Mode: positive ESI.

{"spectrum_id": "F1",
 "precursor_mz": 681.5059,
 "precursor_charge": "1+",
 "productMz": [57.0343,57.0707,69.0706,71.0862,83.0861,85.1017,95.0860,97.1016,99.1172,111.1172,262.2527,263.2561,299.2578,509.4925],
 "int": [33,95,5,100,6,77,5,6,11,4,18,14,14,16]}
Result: Likely formula C36H73O9P ([M+H]+, ion C36H74O9P+). Likely class: Glycerophospholipids. Retention time: 20.9 min.
Peaks: 509.4925: C33H65O3+; 111.1172: C8H15+; 99.1172: C7H15+; 97.1016: C7H13+; 95.0860: C7H11+; 85.1017: C6H13+; 83.0861: C6H11+; 71.0862: C5H11+; 69.0706: C5H9+; 57.0707: C4H9+; 57.0343: C3H5O+

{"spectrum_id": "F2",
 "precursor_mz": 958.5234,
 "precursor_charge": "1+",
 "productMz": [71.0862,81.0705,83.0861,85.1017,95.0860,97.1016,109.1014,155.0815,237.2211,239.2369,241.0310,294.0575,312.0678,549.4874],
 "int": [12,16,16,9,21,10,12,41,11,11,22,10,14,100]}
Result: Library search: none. No formula scored well. Fragments with one fitting formula: 109.1014 C8H13+, 97.1016 C7H13+, 95.0860 C7H11+, 85.1017 C6H13+, 83.0861 C6H11+, 81.0705 C6H9+, 71.0862 C5H11+. Retention time: 21.7 min.

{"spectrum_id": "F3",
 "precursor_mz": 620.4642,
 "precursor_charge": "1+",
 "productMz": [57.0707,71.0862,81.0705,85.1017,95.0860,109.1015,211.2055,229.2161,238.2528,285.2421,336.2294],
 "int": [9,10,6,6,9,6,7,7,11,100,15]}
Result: The ion is C33H67NO7P+. Retention time: 21.1 min.

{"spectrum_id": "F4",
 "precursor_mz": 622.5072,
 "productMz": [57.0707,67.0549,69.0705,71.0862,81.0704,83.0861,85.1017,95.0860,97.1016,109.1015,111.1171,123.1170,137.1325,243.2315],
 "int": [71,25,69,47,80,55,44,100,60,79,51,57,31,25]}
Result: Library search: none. No formula scored well. Fragments with one fitting formula: 137.1325 C10H17+, 123.1170 C9H15+, 111.1171 C8H15+, 109.1015 C8H13+, 97.1016 C7H13+, 95.0860 C7H11+, 85.1017 C6H13+, 83.0861 C6H11+, 81.0704 C6H9+, 71.0862 C5H11+, 69.0705 C5H9+, 67.0549 C5H7+, 57.0707 C4H9+. Retention time: 21.5 min.

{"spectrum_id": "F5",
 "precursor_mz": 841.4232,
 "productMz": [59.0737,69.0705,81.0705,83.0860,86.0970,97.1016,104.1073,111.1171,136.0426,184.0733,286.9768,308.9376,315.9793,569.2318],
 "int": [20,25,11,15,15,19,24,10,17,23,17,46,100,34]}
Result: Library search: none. No formula scored well. Fragments with one fitting formula: 111.1171 C8H15+, 104.1073 C5H14NO+, 97.1016 C7H13+, 86.0970 C5H12N+, 83.0860 C6H11+, 81.0705 C6H9+, 69.0705 C5H9+. Retention time: 21.5 min.

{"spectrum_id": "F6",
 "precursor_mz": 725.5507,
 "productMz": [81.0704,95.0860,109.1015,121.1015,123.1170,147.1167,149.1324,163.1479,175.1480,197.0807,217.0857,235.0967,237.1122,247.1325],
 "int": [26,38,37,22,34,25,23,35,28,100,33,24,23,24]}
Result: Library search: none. No formula scored well. Fragments with one fitting formula: 149.1324 C11H17+, 147.1167 C11H15+, 123.1170 C9H15+, 121.1015 C9H13+, 109.1015 C8H13+, 95.0860 C7H11+, 81.0704 C6H9+. Retention time: 21.2 min.

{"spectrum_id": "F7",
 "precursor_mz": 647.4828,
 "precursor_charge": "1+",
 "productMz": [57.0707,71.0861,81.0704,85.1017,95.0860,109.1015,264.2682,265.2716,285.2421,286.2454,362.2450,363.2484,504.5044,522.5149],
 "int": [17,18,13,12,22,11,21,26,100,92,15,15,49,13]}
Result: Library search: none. No formula scored well. Fragments with one fitting formula: 109.1015 C8H13+, 95.0860 C7H11+, 85.1017 C6H13+, 81.0704 C6H9+, 71.0861 C5H11+, 57.0707 C4H9+. Retention time: 21.6 min.

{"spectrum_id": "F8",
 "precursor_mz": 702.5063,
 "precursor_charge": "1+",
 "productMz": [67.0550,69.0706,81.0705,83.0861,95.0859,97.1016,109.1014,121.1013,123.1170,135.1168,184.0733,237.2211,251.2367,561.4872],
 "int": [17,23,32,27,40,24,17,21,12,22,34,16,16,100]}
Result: The ion is C38H73NO8P+. Likely class: Glycerophospholipids. Retention time: 21.6 min.
Peaks: 251.2367: C17H31O+; 237.2211: C16H29O+; 184.0733: C5H15NO4P+; 135.1168: C10H15+; 123.1170: C9H15+; 121.1013: C9H13+; 109.1014: C8H13+; 97.1016: C7H13+; 95.0859: C7H11+; 83.0861: C6H11+; 81.0705: C6H9+; 69.0706: C5H9+; 67.0550: C5H7+

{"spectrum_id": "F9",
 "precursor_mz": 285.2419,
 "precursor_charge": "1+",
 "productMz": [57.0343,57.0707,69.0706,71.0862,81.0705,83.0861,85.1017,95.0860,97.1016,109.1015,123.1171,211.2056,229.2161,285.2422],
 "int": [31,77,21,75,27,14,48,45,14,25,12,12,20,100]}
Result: Likely formula C17H34O4 ([M+H-H2O]+, ion C17H33O3+). Likely class: Glycerolipids. Retention time: 21.4 min.
Peaks: 285.2422: C17H33O3+ (precursor); 229.2161: C14H29O2+; 211.2056: C14H27O+; 123.1171: C9H15+; 109.1015: C8H13+; 97.1016: C7H13+; 95.0860: C7H11+; 85.1017: C6H13+; 83.0861: C6H11+; 81.0705: C6H9+; 71.0862: C5H11+; 69.0706: C5H9+; 57.0707: C4H9+; 57.0343: C3H5O+

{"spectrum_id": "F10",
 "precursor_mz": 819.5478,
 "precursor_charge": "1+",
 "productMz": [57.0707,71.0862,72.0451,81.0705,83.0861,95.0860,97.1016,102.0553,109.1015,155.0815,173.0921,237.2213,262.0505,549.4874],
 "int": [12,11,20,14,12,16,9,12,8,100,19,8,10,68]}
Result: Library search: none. No formula scored well. Fragments with one fitting formula: 173.0921 C7H13N2O3+, 109.1015 C8H13+, 102.0553 C4H8NO2+, 97.1016 C7H13+, 95.0860 C7H11+, 83.0861 C6H11+, 81.0705 C6H9+, 72.0451 C3H6NO+, 71.0862 C5H11+. Retention time: 21.6 min.

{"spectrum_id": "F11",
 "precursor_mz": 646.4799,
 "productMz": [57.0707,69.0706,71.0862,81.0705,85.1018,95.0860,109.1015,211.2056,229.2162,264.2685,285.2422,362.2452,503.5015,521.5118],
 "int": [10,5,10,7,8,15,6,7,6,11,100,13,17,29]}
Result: A weak lead: PE O-30:2, C35H68NO7P, [M+H]+. Retention time: 21.2 min.
Peaks: 362.2452: C18H37NO4P+; 285.2422: C17H33O3+; 264.2685: C18H34N+; 229.2162: C14H29O2+; 211.2056: C14H27O+; 109.1015: C8H13+; 95.0860: C7H11+; 85.1018: C6H13+; 81.0705: C6H9+; 71.0862: C5H11+; 69.0706: C5H9+; 57.0707: C4H9+

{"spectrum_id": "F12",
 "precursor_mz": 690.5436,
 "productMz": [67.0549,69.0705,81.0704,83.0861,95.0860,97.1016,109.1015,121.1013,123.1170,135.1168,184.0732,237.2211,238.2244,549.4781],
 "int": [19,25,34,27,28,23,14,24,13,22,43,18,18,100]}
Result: A weak lead: PC O-30:1, C38H76NO7P, [M+H]+. Retention time: 20.9 min.
Peaks: 549.4781: C34H63NO4+•; 237.2211: C16H29O+; 184.0732: C5H15NO4P+; 135.1168: C10H15+; 123.1170: C9H15+; 121.1013: C9H13+; 109.1015: C8H13+; 97.1016: C7H13+; 95.0860: C7H11+; 83.0861: C6H11+; 81.0704: C6H9+; 69.0705: C5H9+; 67.0549: C5H7+

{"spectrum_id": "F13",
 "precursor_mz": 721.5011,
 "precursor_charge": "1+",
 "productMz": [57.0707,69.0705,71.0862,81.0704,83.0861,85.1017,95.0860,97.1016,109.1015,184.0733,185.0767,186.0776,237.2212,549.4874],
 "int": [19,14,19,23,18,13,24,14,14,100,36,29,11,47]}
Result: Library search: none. No formula scored well. Fragments with one fitting formula: 109.1015 C8H13+, 97.1016 C7H13+, 95.0860 C7H11+, 85.1017 C6H13+, 83.0861 C6H11+, 81.0704 C6H9+, 71.0862 C5H11+, 69.0705 C5H9+. Retention time: 21.0 min.

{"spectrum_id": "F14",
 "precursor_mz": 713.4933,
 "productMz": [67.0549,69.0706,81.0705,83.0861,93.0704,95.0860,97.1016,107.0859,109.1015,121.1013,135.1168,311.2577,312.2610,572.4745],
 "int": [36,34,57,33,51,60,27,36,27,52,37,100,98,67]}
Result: Ion formula probably C39H71NO8P+. What was isolated is the M+1 isotope of that ion. Retention time: 20.9 min.

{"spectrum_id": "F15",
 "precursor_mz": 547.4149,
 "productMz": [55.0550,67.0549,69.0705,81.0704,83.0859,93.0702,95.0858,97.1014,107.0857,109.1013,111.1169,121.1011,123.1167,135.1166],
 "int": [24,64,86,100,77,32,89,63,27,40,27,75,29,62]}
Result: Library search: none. No formula scored well. Fragments with one fitting formula: 123.1167 C9H15+, 121.1011 C9H13+, 111.1169 C8H15+, 109.1013 C8H13+, 107.0857 C8H11+, 97.1014 C7H13+, 95.0858 C7H11+, 93.0702 C7H9+, 83.0859 C6H11+, 81.0704 C6H9+, 69.0705 C5H9+, 67.0549 C5H7+, 55.0550 C4H7+. Retention time: 21.0 min.

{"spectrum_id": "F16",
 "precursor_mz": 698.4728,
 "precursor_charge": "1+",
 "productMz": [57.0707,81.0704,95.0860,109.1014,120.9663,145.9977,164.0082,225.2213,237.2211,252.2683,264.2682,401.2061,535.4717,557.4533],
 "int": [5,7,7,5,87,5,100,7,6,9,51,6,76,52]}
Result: Likely formula C36H70NO8P ([M+Na]+, ion C36H70NNaO8P+). Retention time: 21.4 min.

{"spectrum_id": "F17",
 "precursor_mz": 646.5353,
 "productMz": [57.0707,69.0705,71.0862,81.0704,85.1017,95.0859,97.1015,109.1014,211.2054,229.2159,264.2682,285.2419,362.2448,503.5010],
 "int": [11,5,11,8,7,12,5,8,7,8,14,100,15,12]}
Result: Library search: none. No formula scored well. Fragments with one fitting formula: 109.1014 C8H13+, 95.0859 C7H11+, 85.1017 C6H13+, 81.0704 C6H9+, 71.0862 C5H11+, 57.0707 C4H9+. Retention time: 21.5 min.

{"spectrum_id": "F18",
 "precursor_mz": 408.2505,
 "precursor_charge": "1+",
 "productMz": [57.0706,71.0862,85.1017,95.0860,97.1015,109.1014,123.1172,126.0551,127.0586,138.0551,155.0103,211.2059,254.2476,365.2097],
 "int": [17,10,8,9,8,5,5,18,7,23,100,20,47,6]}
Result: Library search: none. No formula scored well. Fragments with one fitting formula: 138.0551 C7H8NO2+, 126.0551 C6H8NO2+, 123.1172 C9H15+, 109.1014 C8H13+, 97.1015 C7H13+, 95.0860 C7H11+, 85.1017 C6H13+, 71.0862 C5H11+, 57.0706 C4H9+. Retention time: 21.4 min.

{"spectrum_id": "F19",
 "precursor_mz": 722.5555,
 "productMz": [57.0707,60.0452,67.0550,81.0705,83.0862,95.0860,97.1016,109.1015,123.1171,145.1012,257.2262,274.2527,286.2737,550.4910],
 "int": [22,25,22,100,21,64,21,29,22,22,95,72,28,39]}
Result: Likely the lipid HexCer 36:3;O3 (C42H77NO9, [M+H-H2O]+). Retention time: 21.2 min.
Peaks: 274.2527: C19H32N+; 257.2262: C19H29+; 145.1012: C11H13+; 123.1171: C9H15+; 109.1015: C8H13+; 97.1016: C7H13+; 95.0860: C7H11+; 83.0862: C6H11+; 81.0705: C6H9+; 67.0550: C5H7+; 60.0452: C2H6NO+; 57.0707: C4H9+

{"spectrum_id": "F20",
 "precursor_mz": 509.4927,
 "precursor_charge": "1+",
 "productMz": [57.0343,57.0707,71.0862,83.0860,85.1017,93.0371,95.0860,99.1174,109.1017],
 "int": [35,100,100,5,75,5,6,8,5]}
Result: Ion formula probably C33H65O3+. Retention time: 21.7 min.
Peaks: 109.1017: C8H13+; 99.1174: C7H15+; 95.0860: C7H11+; 85.1017: C6H13+; 83.0860: C6H11+; 71.0862: C5H11+; 57.0707: C4H9+; 57.0343: C3H5O+

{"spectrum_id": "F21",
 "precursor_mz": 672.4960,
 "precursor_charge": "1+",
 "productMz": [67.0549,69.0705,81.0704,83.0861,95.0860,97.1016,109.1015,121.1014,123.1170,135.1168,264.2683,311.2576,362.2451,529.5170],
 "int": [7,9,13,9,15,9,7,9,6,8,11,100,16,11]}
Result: The ion is C37H71NO7P+. Retention time: 21.7 min.

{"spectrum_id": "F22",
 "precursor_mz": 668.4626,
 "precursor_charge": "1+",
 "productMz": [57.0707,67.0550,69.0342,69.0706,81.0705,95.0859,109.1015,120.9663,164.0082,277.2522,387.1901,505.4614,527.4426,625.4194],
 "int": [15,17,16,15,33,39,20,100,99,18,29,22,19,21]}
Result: The ion is C35H68NNaO7P+. Likely class: Glycerophospholipids. Retention time: 21.3 min.
Peaks: 164.0082: C2H8NNaO4P+; 109.1015: C8H13+; 95.0859: C7H11+; 81.0705: C6H9+; 69.0706: C5H9+; 69.0342: C4H5O+; 67.0550: C5H7+; 57.0707: C4H9+

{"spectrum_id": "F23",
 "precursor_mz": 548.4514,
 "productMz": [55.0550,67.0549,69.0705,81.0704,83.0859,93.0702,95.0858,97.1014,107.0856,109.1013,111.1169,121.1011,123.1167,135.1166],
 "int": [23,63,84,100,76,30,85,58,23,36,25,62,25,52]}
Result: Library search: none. Tentative formulas, best first: C30H62NO7+, score 0.65. If C30H62NO7+: fragments: 135.1166 C10H15+, 123.1167 C9H15+, 121.1011 C9H13+, 111.1169 C8H15+, 109.1013 C8H13+, 107.0856 C8H11+, 97.1014 C7H13+, 95.0858 C7H11+, 93.0702 C7H9+, 83.0859 C6H11+, 81.0704 C6H9+, 69.0705 C5H9+, 67.0549 C5H7+, 55.0550 C4H7+. Retention time: 20.9 min.

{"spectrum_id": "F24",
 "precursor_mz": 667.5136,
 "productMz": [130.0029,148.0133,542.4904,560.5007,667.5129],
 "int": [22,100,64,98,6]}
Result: Likely formula C36H73N2O5P ([M+Na]+, ion C36H73N2NaO5P+). Retention time: 21.5 min.
Peaks: 667.5129: C36H73N2NaO5P+ (precursor); 542.4904: C34H65NNaO2+; 148.0133: C2H8NNaO3P+
Ranked candidates for C36H73N2O5P [M+Na]+: CCCCCCCCCCCCCC=CC(O)C(COP(=O)(O)CCN)NC(=O)CCCCCCCCCCCCCCC 13%; not listed 87%

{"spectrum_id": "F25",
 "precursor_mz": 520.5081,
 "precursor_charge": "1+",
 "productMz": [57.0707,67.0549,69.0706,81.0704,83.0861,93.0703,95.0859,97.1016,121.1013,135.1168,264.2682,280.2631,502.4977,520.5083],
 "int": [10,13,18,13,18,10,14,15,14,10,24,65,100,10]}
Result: The ion is C34H66NO2+. Retention time: 21.6 min.

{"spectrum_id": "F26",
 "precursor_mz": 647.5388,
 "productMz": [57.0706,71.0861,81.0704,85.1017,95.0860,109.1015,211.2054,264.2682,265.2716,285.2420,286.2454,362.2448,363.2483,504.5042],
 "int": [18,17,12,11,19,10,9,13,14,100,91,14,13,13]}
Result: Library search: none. No formula scored well. Fragments with one fitting formula: 109.1015 C8H13+, 95.0860 C7H11+, 85.1017 C6H13+, 81.0704 C6H9+, 71.0861 C5H11+, 57.0706 C4H9+. Retention time: 21.5 min.

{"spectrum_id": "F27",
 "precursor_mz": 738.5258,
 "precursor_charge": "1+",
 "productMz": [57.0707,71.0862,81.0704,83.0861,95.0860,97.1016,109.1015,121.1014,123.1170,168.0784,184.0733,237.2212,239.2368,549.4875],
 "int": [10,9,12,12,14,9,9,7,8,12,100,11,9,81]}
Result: Ion formula probably C38H77NO10P+. Retention time: 21.0 min.
Peaks: 549.4875: C35H65O4+; 239.2368: C16H31O+; 237.2212: C16H29O+; 184.0733: C5H15NO4P+; 168.0784: C5H15NO3P+; 123.1170: C9H15+; 121.1014: C9H13+; 109.1015: C8H13+; 97.1016: C7H13+; 95.0860: C7H11+; 83.0861: C6H11+; 81.0704: C6H9+; 71.0862: C5H11+; 57.0707: C4H9+

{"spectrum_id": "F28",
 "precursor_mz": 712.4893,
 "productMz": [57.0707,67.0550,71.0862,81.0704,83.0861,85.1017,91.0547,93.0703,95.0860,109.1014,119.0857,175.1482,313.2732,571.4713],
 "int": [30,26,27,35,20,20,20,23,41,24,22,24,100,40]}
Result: Ion formula probably C39H71NO8P+. Likely class: Glycerophospholipids. Retention time: 21.4 min.
Peaks: 175.1482: C13H19+; 119.0857: C9H11+; 109.1014: C8H13+; 95.0860: C7H11+; 93.0703: C7H9+; 91.0547: C7H7+; 85.1017: C6H13+; 83.0861: C6H11+; 81.0704: C6H9+; 71.0862: C5H11+; 67.0550: C5H7+; 57.0707: C4H9+

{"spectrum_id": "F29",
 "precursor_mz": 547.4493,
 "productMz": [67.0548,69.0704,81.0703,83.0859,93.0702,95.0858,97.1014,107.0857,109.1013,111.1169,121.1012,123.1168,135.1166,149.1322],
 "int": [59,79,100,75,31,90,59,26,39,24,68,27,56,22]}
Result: Ion formula probably C33H64KO3+. Another ion of the same compound would help confirm this. Retention time: 20.9 min.
Peaks: 149.1322: C11H17+; 135.1166: C10H15+; 123.1168: C9H15+; 121.1012: C9H13+; 111.1169: C8H15+; 109.1013: C8H13+; 107.0857: C8H11+; 97.1014: C7H13+; 95.0858: C7H11+; 93.0702: C7H9+; 83.0859: C6H11+; 81.0703: C6H9+; 69.0704: C5H9+; 67.0548: C5H7+

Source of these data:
Organism listed for the study: Bathymodiolus antarcticus|1684310
Acquired on: Q Exactive
Preparation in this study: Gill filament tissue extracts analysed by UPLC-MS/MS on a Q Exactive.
Material: gill filament
Dataset: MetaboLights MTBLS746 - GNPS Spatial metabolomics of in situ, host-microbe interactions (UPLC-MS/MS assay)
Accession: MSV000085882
